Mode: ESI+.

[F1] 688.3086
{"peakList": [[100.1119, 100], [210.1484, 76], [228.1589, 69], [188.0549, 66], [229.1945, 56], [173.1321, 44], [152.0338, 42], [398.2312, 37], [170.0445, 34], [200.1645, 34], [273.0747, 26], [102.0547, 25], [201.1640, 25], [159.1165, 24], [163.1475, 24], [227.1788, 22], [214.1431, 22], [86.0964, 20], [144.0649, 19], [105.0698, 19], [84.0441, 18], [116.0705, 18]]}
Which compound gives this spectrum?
Small ions: 173.1321 C13H17+, 170.0445 C7H8NO4+, 163.1475 C12H19+, 159.1165 C12H15+, 144.0649 C6H10NO3+, 116.0705 C5H10NO2+, 105.0698 C8H9+, 102.0547 C4H8NO2+, 100.1119 C6H14N+, 86.0964 C5H12N+, 84.0441 C4H6NO+. Often a marker: 86.0964 (leucine or isoleucine immonium), 84.0441 (glutamate or glutamine fragment); isomers are possible. Tentative formulas, best first: C39H46NO10+, score 0.26; C32H51NO13P+, score 0.17. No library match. Elutes at 6.8 min.

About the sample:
Organism: Alternaria
Acquired on: Q Exactive
Material: fungal culture extract
Method: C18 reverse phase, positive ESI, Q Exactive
Extract: ethyl acetate
Time: 3 weeks
Dataset: Chemical and Genetic Fungal Diversity
